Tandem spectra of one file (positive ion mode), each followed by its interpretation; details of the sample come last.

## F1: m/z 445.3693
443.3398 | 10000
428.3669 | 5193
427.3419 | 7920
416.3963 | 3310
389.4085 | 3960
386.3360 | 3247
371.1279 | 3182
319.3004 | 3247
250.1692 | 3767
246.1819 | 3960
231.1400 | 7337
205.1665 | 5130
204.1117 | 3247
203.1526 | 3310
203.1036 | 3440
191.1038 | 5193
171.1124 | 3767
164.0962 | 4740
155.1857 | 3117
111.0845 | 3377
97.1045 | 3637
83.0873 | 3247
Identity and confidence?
Best ion formula, uncertain: C29H49O3+. This scan alone may not settle the call. Much of the strong signal is not assigned to this ion. Retention 515 s.

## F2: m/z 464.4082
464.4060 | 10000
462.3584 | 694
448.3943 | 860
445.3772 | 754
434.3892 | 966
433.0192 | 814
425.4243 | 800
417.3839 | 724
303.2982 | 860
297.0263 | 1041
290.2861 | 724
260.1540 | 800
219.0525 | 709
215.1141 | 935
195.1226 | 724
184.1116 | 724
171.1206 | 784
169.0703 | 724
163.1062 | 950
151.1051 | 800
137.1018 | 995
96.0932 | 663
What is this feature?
Low-mass fragments fit 163.1062 C6H15N2O3+. Retention 516 s.

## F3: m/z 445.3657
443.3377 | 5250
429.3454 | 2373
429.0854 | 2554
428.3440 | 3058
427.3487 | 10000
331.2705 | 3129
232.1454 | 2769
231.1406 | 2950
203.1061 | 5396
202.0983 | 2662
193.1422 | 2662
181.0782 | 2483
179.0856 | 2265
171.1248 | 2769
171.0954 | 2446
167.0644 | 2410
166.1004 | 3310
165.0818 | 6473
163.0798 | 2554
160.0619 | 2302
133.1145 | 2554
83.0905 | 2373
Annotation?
Best ion formula, uncertain: C29H49O3+. This scan alone may not settle the call. Retention 517 s.

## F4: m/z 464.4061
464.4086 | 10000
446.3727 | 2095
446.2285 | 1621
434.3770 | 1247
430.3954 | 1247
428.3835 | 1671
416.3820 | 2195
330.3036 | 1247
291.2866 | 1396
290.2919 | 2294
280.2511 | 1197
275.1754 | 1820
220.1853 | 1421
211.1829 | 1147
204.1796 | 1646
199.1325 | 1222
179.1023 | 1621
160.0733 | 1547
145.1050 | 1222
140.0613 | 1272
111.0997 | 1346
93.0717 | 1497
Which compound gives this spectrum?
Mass differences fit 2 H2O to 428.3835. Low-mass fragments fit 93.0717 C7H9+. Retention 520 s.

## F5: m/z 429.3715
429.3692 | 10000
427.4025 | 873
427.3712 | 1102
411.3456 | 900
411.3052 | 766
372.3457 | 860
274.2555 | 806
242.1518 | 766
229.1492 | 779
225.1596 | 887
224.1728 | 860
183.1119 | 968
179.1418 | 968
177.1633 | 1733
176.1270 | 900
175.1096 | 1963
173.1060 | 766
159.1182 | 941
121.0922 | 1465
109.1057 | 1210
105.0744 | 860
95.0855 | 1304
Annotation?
Best ion formula, uncertain: C29H49O2+. This scan alone may not settle the call. Retention 521 s.

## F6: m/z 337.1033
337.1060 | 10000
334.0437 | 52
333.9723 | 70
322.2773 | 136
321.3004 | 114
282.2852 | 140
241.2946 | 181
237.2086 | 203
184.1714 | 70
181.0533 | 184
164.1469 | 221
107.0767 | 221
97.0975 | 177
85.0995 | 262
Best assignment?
Best ion formula, uncertain: C18H18NaO5+. This ion alone may not settle the call. Retention 525 s.

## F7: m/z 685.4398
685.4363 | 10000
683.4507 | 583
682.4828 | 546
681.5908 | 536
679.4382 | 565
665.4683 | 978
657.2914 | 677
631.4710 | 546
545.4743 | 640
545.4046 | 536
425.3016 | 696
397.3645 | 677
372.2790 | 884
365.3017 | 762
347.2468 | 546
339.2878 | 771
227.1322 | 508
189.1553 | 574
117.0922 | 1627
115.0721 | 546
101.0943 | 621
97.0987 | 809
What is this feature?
Best ion formula, uncertain: C42H63NaO4P+. This ion alone may not settle the call. Retention 531 s.

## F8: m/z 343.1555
341.3613 | 1149
341.2599 | 766
326.2888 | 1194
246.2406 | 969
175.1427 | 969
163.0754 | 10000 = C10H11O2+ (piece *CC(C)OC(=O)c1ccccc1)
109.0962 | 946
Which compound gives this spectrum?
[M+H]+ of C20H22O5, probably Di(propylene glycol) dibenzoate, CC(COCC(C)OC(=O)c1ccccc1)OC(=O)c1ccccc1. This scan alone may not settle the call. (p = 0.75). Retention 532 s.
Chance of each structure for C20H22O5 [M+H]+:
Di(propylene glycol) dibenzoate, CC(COCC(C)OC(=O)c1ccccc1)OC(=O)c1ccccc1: 75%
2-(2-benzoyloxypropoxy)propyl benzoate, CC(COC(=O)c1ccccc1)OCC(C)OC(=O)c1ccccc1: 5%
none of these: 20%

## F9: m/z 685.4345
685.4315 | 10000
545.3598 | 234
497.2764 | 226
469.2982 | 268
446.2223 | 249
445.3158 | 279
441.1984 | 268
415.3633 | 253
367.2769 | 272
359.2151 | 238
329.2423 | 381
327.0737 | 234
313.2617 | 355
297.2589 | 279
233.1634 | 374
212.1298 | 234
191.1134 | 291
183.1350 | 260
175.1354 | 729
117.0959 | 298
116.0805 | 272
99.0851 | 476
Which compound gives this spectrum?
Composition C42H63NaO4P+; not identified further. This ion alone may not settle the call. Retention 534 s.

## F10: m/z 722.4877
685.4352 | 2659
665.4506 | 1190
664.4573 | 4180
663.4516 | 10000 = C42H64O4P+ (loss of C2H5NO)
608.3953 | 1254
607.3813 | 3665
552.3370 | 1165
552.3172 | 1193
551.3269 | 3855 = C34H48O4P+
551.2339 | 766
496.2674 | 1076
495.2650 | 3999 = C30H40O4P+
440.2035 | 690 = C25H31NO4P+
439.2043 | 3293 = C26H32O4P+
384.1470 | 817
383.1378 | 1602 = C22H24O4P+
327.0744 | 1050
251.0479 | 601
Which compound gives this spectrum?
Best ion formula, uncertain: C44H69NO5P+. (p = 0.58). Retention 534 s.

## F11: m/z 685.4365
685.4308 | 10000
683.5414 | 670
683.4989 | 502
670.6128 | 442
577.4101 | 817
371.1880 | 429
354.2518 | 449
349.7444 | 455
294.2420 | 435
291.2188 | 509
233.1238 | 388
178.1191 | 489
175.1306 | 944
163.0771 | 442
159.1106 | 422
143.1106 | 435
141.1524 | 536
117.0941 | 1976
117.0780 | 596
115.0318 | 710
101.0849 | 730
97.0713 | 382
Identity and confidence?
Composition C42H63NaO4P+; not identified further. This ion alone may not settle the call. Retention 535 s.

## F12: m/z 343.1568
341.3539 | 2230
341.2659 | 549
305.2149 | 892
280.1813 | 823
271.2470 | 909
256.2635 | 1063
164.0813 | 858
163.0741 | 10000 = C10H11O2+ (piece *CC(C)OC(=O)c1ccccc1)
163.0434 | 1698
105.0408 | 1012
What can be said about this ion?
[M+H]+ of C20H22O5, probably Di(propylene glycol) dibenzoate, CC(COCC(C)OC(=O)c1ccccc1)OC(=O)c1ccccc1. This scan alone may not settle the call. (p = 0.74). Retention 537 s.
Chance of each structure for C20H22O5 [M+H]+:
Di(propylene glycol) dibenzoate, CC(COCC(C)OC(=O)c1ccccc1)OC(=O)c1ccccc1: 74%
2-(2-benzoyloxypropoxy)propyl benzoate, CC(COC(=O)c1ccccc1)OCC(C)OC(=O)c1ccccc1: 5%
none of these: 21%

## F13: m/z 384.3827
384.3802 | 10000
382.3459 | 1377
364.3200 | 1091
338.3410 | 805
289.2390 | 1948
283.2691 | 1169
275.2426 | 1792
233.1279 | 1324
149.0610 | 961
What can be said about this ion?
Best ion formula, uncertain: C24H50NO2+. Retention 540 s.

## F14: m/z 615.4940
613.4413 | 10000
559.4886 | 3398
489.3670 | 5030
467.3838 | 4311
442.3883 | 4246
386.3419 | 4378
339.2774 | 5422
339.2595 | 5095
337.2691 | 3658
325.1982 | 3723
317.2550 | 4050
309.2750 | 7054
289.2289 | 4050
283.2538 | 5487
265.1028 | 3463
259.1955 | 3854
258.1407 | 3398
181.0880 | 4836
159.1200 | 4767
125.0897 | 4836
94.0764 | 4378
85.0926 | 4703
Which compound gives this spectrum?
Best ion formula, uncertain: C39H67O5+. This scan alone may not settle the call. Much of the strong signal is not assigned to this ion. Retention 542 s.

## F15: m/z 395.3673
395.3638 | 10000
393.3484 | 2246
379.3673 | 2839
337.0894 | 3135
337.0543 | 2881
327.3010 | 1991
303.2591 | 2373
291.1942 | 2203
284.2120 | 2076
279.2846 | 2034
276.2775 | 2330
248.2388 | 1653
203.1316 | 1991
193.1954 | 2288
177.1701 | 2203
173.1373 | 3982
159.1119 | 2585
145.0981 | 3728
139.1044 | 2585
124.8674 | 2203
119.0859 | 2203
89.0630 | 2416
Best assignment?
Best ion formula, uncertain: C29H47+. This scan alone may not settle the call. Much of the strong signal is not assigned to this ion. Retention 543 s.

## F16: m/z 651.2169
649.4788 | 754
648.4722 | 603
636.4654 | 422
412.3618 | 445
411.3626 | 701
376.2388 | 430
373.0627 | 414
372.2252 | 520
371.2388 | 475
363.3145 | 565
338.1062 | 2637
337.1003 | 10000
337.0295 | 550
335.1840 | 467
323.3000 | 497
298.2562 | 475
267.1405 | 558 = C18H19O2+
252.1589 | 414
241.2030 | 761
235.1205 | 452
195.1164 | 414
163.1435 | 497
Which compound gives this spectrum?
Composition C36H36NaO10+; not identified further. This scan alone may not settle the call. (p = 0.96). Retention 544 s.

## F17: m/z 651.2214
649.5256 | 559
649.4722 | 526
631.5309 | 542
622.8195 | 534
351.2497 | 961
338.1136 | 4338
338.0781 | 805
338.0450 | 641
337.1035 | 10000
337.0600 | 1109
318.2091 | 551
299.1259 | 493
217.1154 | 526
207.1397 | 526 = C13H19O2+
185.1102 | 592
175.1320 | 633 = C9H19O3+
173.1318 | 551
159.0735 | 608
111.0792 | 501
110.0793 | 493
107.0846 | 452
83.0527 | 526
What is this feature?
Composition C36H36NaO10+; not identified further. This scan alone may not settle the call. (p = 0.94). Retention 546 s.

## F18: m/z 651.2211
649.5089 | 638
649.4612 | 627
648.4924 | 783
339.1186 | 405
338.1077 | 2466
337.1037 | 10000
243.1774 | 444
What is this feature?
Composition C36H36NaO10+; not identified further. This scan alone may not settle the call. (p = 0.94). Retention 548 s.

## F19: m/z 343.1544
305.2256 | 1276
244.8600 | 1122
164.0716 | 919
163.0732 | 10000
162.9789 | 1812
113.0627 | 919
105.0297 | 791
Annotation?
Best ion formula, uncertain: C20H23O5+. This scan alone may not settle the call. Much of the strong signal is not assigned to this ion. Retention 568 s.

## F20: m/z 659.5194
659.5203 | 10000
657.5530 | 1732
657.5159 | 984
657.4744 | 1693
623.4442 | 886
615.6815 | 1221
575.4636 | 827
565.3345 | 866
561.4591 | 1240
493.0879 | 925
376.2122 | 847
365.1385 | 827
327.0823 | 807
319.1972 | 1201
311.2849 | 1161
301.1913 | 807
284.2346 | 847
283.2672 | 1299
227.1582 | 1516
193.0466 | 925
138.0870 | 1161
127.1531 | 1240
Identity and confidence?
Best ion formula, uncertain: C39H72NaO6+. This scan alone may not settle the call. Retention 573 s.

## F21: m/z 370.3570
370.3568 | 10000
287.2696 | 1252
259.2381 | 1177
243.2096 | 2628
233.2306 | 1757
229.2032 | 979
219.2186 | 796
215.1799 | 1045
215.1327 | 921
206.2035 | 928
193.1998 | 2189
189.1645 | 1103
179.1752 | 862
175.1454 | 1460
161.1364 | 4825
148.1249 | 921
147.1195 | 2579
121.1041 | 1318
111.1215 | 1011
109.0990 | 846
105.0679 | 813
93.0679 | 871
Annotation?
Best ion formula, uncertain: C27H45+. What was isolated is the M+1 isotope of that ion. Retention 577 s.

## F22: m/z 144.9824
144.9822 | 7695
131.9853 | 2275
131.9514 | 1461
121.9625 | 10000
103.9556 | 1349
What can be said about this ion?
Best ion formula, uncertain: C5H2N2NaS+. This scan alone may not settle the call. Much of the strong signal is not assigned to this ion. Retention 585 s.

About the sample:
Source: Homo sapiens
Instrument: maXis
Sample: material: skin swab; extract: 80% methanol; clinical group: deceased; treatment: decomposition of donor body outdoors; method: reverse phase C18, positive ESI, maXis II
Data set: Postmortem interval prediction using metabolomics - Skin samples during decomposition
